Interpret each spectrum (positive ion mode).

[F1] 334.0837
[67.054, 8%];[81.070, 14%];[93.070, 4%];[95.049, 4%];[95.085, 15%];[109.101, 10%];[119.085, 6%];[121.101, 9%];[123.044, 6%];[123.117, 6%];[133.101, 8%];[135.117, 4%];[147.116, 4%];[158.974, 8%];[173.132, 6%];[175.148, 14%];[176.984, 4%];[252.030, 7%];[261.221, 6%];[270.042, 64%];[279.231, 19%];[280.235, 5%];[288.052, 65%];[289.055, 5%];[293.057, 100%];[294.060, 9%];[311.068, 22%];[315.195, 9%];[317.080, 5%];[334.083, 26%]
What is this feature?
By mass alone: 133.101 C10H13+, 123.117 C9H15+, 123.044 C7H7O2+, 119.085 C9H11+, 109.101 C8H13+, 95.085 C7H11+, 81.070 C6H9+, 67.054 C5H7+. Formula: undetermined. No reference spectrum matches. Retention 4.6 min.

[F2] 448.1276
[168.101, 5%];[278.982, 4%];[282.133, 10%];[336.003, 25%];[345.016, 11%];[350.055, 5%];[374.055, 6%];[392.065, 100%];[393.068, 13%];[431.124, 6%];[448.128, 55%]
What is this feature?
Likely metal adduct ion. Retention 4.1 min.

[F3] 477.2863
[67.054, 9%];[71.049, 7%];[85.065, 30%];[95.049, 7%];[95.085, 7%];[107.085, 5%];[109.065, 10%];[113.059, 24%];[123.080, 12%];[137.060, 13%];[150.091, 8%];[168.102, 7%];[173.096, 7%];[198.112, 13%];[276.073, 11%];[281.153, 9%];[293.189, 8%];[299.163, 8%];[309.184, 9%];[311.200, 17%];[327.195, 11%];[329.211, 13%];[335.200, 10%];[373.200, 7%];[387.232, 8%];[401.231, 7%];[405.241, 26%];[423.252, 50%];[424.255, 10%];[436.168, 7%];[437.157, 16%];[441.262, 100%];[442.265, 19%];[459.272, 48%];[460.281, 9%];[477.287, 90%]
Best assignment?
By mass alone: 168.102 C9H14NO2+, 150.091 C9H12NO+, 137.060 C8H9O2+, 123.080 C8H11O+, 113.059 C6H9O2+, 109.065 C7H9O+, 107.085 C8H11+, 95.085 C7H11+, 95.049 C6H7O+, 85.065 C5H9O+, 71.049 C4H7O+, 67.054 C5H7+. Formula: undetermined. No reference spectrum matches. Retention 4.1 min.

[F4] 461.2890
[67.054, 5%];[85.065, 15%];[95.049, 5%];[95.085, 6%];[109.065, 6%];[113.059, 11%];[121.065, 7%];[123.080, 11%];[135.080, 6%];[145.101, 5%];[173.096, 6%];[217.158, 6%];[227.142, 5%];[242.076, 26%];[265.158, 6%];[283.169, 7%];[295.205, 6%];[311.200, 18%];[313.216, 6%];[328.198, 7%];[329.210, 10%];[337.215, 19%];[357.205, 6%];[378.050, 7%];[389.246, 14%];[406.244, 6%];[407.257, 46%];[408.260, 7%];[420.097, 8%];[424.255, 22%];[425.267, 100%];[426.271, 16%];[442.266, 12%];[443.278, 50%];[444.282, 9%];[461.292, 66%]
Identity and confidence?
Neutral losses: H2O to 443.278, 2 H2O to 425.267, 3 H2O to 407.257. By mass alone: 135.080 C9H11O+, 123.080 C8H11O+, 121.065 C8H9O+, 113.059 C6H9O2+, 109.065 C7H9O+, 95.085 C7H11+, 95.049 C6H7O+, 85.065 C5H9O+. Formula: undetermined. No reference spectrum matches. Retention 4.0 min.

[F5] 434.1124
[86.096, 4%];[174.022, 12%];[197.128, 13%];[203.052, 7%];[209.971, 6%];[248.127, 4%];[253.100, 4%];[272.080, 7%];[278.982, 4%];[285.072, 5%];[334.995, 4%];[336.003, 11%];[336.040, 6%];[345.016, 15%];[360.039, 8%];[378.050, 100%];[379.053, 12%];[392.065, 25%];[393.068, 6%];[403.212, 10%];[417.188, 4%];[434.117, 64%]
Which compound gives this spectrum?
Neutral losses: C3H6 to 392.065, C4H8 to 378.050. Formula: undetermined. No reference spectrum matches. Retention 4.3 min.

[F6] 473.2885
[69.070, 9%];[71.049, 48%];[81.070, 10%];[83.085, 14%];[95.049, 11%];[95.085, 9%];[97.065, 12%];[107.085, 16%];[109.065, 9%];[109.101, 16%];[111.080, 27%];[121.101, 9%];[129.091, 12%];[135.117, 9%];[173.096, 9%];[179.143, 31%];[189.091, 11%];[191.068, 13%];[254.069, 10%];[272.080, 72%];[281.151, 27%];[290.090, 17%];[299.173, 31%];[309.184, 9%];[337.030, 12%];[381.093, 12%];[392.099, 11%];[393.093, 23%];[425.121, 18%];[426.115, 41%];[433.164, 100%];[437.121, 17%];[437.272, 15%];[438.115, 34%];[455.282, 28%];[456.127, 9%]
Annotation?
Composition C28H41O6+; not identified further. A better scan would help confirm this. Some main peaks are unassigned, so the spectrum may be mixed. Retention 4.2 min.

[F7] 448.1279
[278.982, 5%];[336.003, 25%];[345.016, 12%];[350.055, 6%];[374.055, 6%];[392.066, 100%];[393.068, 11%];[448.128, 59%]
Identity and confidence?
Likely metal adduct ion. Retention 4.6 min.

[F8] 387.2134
[81.070, 2%] = C6H9+;[163.036, 2%] = C7H8NaO3+;[178.084, 8%];[220.094, 4%];[247.166, 47%] = C14H24NaO2+;[248.170, 5%];[345.177, 15%];[387.215, 100%] = C21H32NaO5+ (precursor)
What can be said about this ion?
Likely formula C21H32O5 ([M+Na]+, ion C21H32NaO5+). Retention 4.7 min.
Possible structures for C21H32O5 [M+Na]+ (probability): Talarolutin B, CC1CC(=O)C2=C(O1)OC1(C)CCC3C(C)(C)C(O)CC(O)C3(C)C1C2: 6%; Bicycloalternarene 8, CC(=CCC=C(C)C1CCC(C)(O)C1CC1=C(O)C(O)CCC1=O)CO: 5%; Tricycloalternarene E, CC(CO)CCCC(C)C1=CCC2(C)OC3=C(CC12O)C(=O)C(O)CC3: 3%; other: 86%

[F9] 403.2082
[81.070, 2%] = C6H9+;[95.085, 3%] = C7H11+;[236.089, 4%];[263.161, 57%] = C14H24NaO3+;[264.165, 6%];[385.201, 3%];[403.209, 100%] = C21H32NaO6+ (precursor)
Which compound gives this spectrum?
Likely formula C21H32O6 ([M+Na]+, ion C21H32NaO6+). Retention 4.2 min.

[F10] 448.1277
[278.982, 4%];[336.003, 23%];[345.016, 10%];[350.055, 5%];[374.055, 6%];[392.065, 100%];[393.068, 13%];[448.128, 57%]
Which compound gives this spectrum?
Likely metal adduct ion. Retention 4.3 min.

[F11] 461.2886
[67.054, 6%] = C5H7+;[85.065, 27%] = C5H9O+;[95.049, 8%] = C6H7O+;[95.085, 6%] = C7H11+;[97.065, 6%] = C6H9O+;[107.085, 5%] = C8H11+;[109.065, 9%] = C7H9O+;[113.059, 24%] = C6H9O2+;[121.064, 7%] = C8H9O+;[123.080, 15%] = C8H11O+;[145.101, 6%] = C11H13+;[161.096, 6%] = C11H13O+;[173.096, 7%] = C12H13O+;[265.158, 14%];[267.174, 7%] = C19H23O+;[283.169, 20%] = C19H23O2+;[295.204, 10%] = C21H27O+;[301.179, 14%] = C19H25O3+;[311.200, 16%] = C21H27O2+;[313.216, 10%] = C21H29O2+;[337.215, 19%];[339.195, 6%];[349.215, 6%] = C24H29O2+;[357.205, 7%] = C22H29O4+;[367.225, 6%] = C24H31O3+ loss of C3H10O3;[378.050, 8%];[385.236, 6%] = C24H33O4+ loss of C3H8O2;[389.246, 16%] = C27H33O2+ loss of H8O4;[407.257, 65%] = C27H35O3+ loss of 3 H2O;[408.260, 10%];[420.096, 12%];[425.267, 100%] = C27H37O4+ loss of 2 H2O;[426.271, 17%];[443.278, 52%] = C27H39O5+ loss of H2O;[444.281, 11%];[461.289, 83%] = C27H41O6+ (precursor)
What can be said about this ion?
Likely formula C27H40O6 ([M+H]+, ion C27H41O6+). Retention 4.4 min.

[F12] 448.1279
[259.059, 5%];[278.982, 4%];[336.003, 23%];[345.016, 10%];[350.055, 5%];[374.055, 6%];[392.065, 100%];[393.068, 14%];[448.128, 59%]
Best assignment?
Likely metal adduct ion. Retention 4.5 min.

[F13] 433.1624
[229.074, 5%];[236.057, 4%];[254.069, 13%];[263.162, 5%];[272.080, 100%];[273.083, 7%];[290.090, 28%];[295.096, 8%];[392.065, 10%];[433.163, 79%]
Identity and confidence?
Formula candidates: C18H29N2O8S+ 0.09. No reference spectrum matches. Retention 3.9 min.

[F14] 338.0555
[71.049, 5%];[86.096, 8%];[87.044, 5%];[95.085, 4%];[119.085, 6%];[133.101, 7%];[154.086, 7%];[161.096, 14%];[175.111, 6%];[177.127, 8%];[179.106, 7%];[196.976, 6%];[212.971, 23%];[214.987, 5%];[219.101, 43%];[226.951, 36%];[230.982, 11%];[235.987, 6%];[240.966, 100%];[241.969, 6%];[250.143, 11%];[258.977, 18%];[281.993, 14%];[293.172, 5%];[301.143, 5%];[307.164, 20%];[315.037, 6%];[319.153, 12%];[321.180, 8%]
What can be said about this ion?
Likely inorganic or metal-containing ion. A better scan would help confirm this. Retention 4.3 min.

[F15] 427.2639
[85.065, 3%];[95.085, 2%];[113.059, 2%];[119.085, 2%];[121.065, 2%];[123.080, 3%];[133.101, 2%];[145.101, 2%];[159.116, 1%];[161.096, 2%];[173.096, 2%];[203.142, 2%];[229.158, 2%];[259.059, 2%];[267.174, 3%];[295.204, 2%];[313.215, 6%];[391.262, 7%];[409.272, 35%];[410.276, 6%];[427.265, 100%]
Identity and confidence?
By mass alone: 145.101 C11H13+, 123.080 C8H11O+, 113.059 C6H9O2+, 95.085 C7H11+, 85.065 C5H9O+. Formula: undetermined. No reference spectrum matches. Retention 4.6 min.

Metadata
Organism: Alternaria
Acquired on: Q Exactive
Material: fungal culture extract
Time: 3 weeks
Method: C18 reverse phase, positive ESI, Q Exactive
Extract: ethyl acetate
Dataset: Chemical and Genetic Fungal Diversity
